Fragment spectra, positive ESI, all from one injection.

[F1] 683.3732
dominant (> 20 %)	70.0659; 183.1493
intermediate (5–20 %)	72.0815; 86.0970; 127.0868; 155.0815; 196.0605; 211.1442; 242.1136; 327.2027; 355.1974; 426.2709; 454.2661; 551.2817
Fragments with one fitting formula: 155.0815 C7H11N2O2+, 127.0868 C6H11N2O+, 86.0970 C5H12N+, 72.0815 C4H10N+. No confident formula. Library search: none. RT = 470 s

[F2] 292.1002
dominant (> 20 %)	91.0548 [C7H7+]; 128.0531 [C6H10NS+]; 174.0584 [C7H12NO2S+]; 292.1024 [precursor]
intermediate (5–20 %)	70.0659 [C4H8N+]; 86.0970 [C5H12N+]; 100.0397 [C4H6NO2+]; 123.1171 [C9H15+]; 143.0945; 146.0636 [C6H12NOS+]; 202.0534 [C8H12NO3S+ (C7H6 lost)]; 202.1067; 247.1452
minor (≤ 5 %)	84.0813 [C5H10N+]
Best ion formula, uncertain: C15H18NO3S+. RT = 474 s

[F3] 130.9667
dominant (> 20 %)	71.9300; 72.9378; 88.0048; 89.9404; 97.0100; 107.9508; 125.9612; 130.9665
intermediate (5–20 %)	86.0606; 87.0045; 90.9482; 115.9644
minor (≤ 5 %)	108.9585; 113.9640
Reads as inorganic or metal-containing ion. RT = 465 s

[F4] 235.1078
dominant (> 20 %)	120.0810 [C8H10N+]; 207.1129 [C11H15N2O2+ (CO lost)]; 235.1078 [precursor]
intermediate (5–20 %)	87.0559 [C3H7N2O+]; 91.0547 [C7H7+]; 144.0808 [C10H10N+ (C2H5NO3 lost)]; 162.0914 [C10H12NO+ (C2H3NO2 lost)]
minor (≤ 5 %)	160.0757 [C10H10NO+ (C2H5NO2 lost)]; 189.1024 [C11H13N2O+ (CH2O2 lost)]
Tentatively CYCLO(-PHE-SER), O=C1NC(Cc2ccccc2)C(=O)NC1CO or a related isomer (C12H14N2O3, [M+H]+). Likely class: Carboxylic acids and derivatives. RT = 471 s.
Chance of each structure: CYCLO(-PHE-SER), O=C1NC(Cc2ccccc2)C(=O)NC1CO as [M+H]+ (0.62); Ser-phe, NC(CO)C(=O)NC(Cc1ccccc1)C(=O)O as [M+H-H2O]+ (0.06); not listed (0.32)

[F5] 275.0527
dominant (> 20 %)	149.0211 [C6H6NaO3+]; 275.0527 [precursor]
intermediate (5–20 %)	84.0814; 113.0349; 203.1388; 257.0921
minor (≤ 5 %)	70.0658; 84.0449; 85.0403; 136.0620; 185.1286; 217.1050
Best ion formula, uncertain: C12H12NaO6+. RT = 474 s

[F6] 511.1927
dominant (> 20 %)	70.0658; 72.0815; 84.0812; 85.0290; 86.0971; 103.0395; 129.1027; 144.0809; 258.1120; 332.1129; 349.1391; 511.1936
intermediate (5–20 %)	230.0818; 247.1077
Fragments with one fitting formula: 144.0809 C10H10N+, 129.1027 C6H13N2O+, 103.0395 C4H7O3+, 86.0971 C5H12N+, 85.0290 C4H5O2+, 84.0812 C5H10N+, 72.0815 C4H10N+. No confident formula. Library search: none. RT = 478 s

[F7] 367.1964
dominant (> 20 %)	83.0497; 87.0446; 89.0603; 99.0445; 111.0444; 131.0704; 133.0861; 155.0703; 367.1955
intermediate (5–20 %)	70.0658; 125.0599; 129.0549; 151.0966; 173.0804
Fragments with one fitting formula: 155.0703 C8H11O3+, 151.0966 C6H15O4+, 133.0861 C6H13O3+, 131.0704 C6H11O3+, 129.0549 C6H9O3+, 125.0599 C7H9O2+, 111.0444 C6H7O2+, 99.0445 C5H7O2+, 89.0603 C4H9O2+, 87.0446 C4H7O2+, 83.0497 C5H7O+. No confident formula. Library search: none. RT = 477 s

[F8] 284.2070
dominant (> 20 %)	89.0603 [C4H9O2+]; 133.0861 [C6H13O3+]; 239.1490 [C10H23O6+ (C2H7N lost)]
intermediate (5–20 %)	70.0659; 86.0971; 177.1123
minor (≤ 5 %)	84.0815; 86.0607; 143.0946; 151.0967 [C6H15O4+]; 202.1080
[M+NH4]+ of C12H26O6; best candidate, uncertain: 3,6,9,12,15-Pentaoxaheptadecan-1-ol, CCOCCOCCOCCOCCOCCO. Likely class: Organooxygen compounds. RT = 461 s.
Chance of each structure for C12H26O6 [M+NH4]+: 3,6,9,12,15-Pentaoxaheptadecan-1-ol, CCOCCOCCOCCOCCOCCO (0.53); not listed (0.47)

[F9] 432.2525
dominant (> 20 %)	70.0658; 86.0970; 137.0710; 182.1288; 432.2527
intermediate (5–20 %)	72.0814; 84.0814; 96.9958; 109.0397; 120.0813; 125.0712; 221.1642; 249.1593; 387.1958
Fragments with one fitting formula: 137.0710 C7H9N2O+, 125.0712 C6H9N2O+, 120.0813 C8H10N+, 109.0397 C5H5N2O+, 86.0970 C5H12N+, 84.0814 C5H10N+, 72.0814 C4H10N+, 70.0658 C4H8N+. Candidate ion formulas, none certain: C20H38N3O5S+ (90% of fragment height). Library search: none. RT = 477 s

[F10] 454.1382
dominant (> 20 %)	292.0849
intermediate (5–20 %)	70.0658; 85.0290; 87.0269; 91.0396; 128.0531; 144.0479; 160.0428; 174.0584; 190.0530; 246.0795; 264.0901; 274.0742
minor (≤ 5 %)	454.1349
Fragments with one fitting formula: 91.0396 C3H7O3+, 85.0290 C4H5O2+, 70.0658 C4H8N+. No confident formula. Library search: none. RT = 467 s

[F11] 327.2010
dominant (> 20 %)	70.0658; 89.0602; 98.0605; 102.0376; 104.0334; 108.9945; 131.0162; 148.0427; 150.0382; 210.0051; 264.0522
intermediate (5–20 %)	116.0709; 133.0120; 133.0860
Fragments with one fitting formula: 133.0860 C6H13O3+, 116.0709 C5H10NO2+, 98.0605 C5H8NO+, 89.0602 C4H9O2+, 70.0658 C4H8N+. No confident formula. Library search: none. RT = 482 s

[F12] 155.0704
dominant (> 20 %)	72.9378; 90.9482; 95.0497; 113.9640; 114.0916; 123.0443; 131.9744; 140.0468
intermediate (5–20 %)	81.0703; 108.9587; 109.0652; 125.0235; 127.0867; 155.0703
Likely formula C8H10O3 ([M+H]+, ion C8H11O3+). Much of the strong signal is not assigned to this ion. RT = 470 s

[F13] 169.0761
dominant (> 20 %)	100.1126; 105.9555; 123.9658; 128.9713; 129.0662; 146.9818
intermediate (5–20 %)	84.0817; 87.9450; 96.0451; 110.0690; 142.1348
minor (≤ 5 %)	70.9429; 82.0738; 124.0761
Best ion formula, uncertain: C11H9N2+. Possibly formed in the source. Much of the strong signal is not assigned to this ion. RT = 478 s

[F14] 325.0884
dominant (> 20 %)	70.0658 [C4H8N+]; 89.0602 [C4H9O2+]; 98.0605 [C5H8NO+]; 102.0376 [C4H8NS+]; 104.0334; 108.9945; 131.0162 [C5H7O2S+]; 148.0427 [C5H10NO2S+]; 150.0382 [C8H8NS+]; 210.0051 [C9H8NOS2+]; 264.0523
intermediate (5–20 %)	106.9987; 116.0709 [C5H10NO2+]; 133.0120
Likely formula C11H20N2O5S2 ([M+H]+, ion C11H21N2O5S2+). This scan alone may not settle the call. RT = 482 s.
Chance of each structure for C11H20N2O5S2 [M+H]+: CC(C)(SSC(C)(C)C(NC=O)C(=O)O)C(N)C(=O)O (in silico) (0.18); not listed (0.82)

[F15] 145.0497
dominant (> 20 %)	81.0341 [C5H5O+ (CH2O2 + H2O lost)]; 85.0290 [C4H5O2+ (C2H4O2 lost)]; 87.0083 [C3H3O3+ (C3H6O lost)]; 99.0446 [C5H7O2+ (CH2O2 lost)]; 122.0195; 127.0392 [C6H7O3+ (H2O lost)]; 145.0496 [precursor]
intermediate (5–20 %)	71.0499 [C4H7O+ (C2H2O3 lost)]; 97.0081; 97.0289 [C5H5O2+ (CH4O2 lost)]; 100.0762; 109.0288 [C6H5O2+ (2 H2O lost)]; 121.9664
minor (≤ 5 %)	103.0396
Composition C6H9O4+; not identified further. RT = 469 s

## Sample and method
Source given for the study: Streptomyces
Acquired on: Q Exactive
Study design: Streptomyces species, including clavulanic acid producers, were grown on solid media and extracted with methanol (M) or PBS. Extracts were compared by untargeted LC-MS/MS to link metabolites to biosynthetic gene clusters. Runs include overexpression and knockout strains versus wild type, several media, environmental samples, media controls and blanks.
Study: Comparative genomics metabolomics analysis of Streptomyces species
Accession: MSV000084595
